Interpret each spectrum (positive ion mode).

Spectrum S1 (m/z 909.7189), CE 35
95.086:36[C7H11+] 109.101:23[C8H13+] 335.220:66[C18H32NaO4+] 336.223:28 337.236:19 575.506:17 577.520:34[C37H69O4+] 578.524:20 628.463:20 629.475:100 655.491:78 656.496:18 657.505:40[C39H70NaO6+] 876.719:26
Assignment: Best ion formula, uncertain: C55H98NaO8+. RT 573 s.

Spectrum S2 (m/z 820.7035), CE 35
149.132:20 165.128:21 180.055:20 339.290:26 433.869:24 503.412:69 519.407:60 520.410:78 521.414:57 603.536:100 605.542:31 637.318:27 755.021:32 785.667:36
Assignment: Best ion formula, uncertain: C50H94NO7+. RT 573 s.

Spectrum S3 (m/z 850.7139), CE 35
95.085:23[C7H11+] 121.101:16[C9H13+] 261.222:18[C18H29O+] 277.217:26[C18H29O2+] 293.212:64[C18H29O3+] 521.458:100[C33H61O4+] 523.473:37[C33H63O4+] 543.442:16 559.436:17 561.453:13[C35H61O5+] 577.447:49[C35H61O6+] 587.468:16 605.478:30[C37H65O6+] 615.500:14
Assignment: Best ion formula, uncertain: C51H96NO8+. RT 573 s.

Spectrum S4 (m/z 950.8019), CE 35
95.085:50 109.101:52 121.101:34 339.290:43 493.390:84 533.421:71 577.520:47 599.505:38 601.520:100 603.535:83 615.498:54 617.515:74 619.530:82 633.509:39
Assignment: Small ions: 121.101 C9H13+, 109.101 C8H13+, 95.085 C7H11+. No confident formula. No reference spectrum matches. RT 573 s.

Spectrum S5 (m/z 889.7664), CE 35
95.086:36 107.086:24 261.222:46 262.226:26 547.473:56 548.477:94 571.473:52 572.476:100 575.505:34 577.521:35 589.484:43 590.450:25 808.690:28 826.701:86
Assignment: Best ion formula, uncertain: C55H102NO7+. What was isolated is the M+1 isotope of that ion. Estimated probability 0.75. RT 573 s.

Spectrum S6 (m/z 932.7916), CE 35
95.086:18[C7H11+] 109.101:12[C8H13+] 275.201:19[C18H27O2+] 277.217:16[C18H29O2+] 575.505:16[C37H67O4+] 577.518:11[C37H69O4+] 587.469:15[C37H63O5+] 601.522:21[C39H69O4+] 603.535:45[C39H71O4+] 613.483:27 615.499:100[C39H67O5+] 617.514:31[C39H69O5+] 633.501:14 932.792:12[precursor]
Assignment: Best ion formula, uncertain: C57H106NO8+. RT 572 s.

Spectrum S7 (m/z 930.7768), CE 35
95.086:21[C7H11+] 109.101:12[C8H13+] 121.101:19[C9H13+] 275.201:31[C18H27O2+] 277.217:39[C18H29O2+] 293.211:13[C18H29O3+] 339.290:20[C21H39O3+] 601.520:27[C39H69O4+] 603.536:38[C39H71O4+] 613.484:100[C39H65O5+] 615.500:36[C39H67O5+] 617.515:25[C39H69O5+] 631.494:40[C39H67O6+] 773.630:13[C48H85O7+]
Assignment: Best ion formula, uncertain: C57H104NO8+. RT 572 s.

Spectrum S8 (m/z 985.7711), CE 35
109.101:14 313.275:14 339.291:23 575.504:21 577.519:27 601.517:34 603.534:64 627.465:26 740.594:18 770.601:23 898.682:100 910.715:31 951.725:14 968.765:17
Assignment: Small ions: 109.101 C8H13+. No confident formula. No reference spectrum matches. RT 572 s.

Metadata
Species: Homo sapiens
Acquired on: Obitrap ID-X Tribrid
Sample metadata: method: reversed-phase C18, positive ESI, lipidomics; clinical group: deceased body donor; decomposition stage: Fresh; time: 2-10 days (fresh, pre-placement); material: tibial bone
Title: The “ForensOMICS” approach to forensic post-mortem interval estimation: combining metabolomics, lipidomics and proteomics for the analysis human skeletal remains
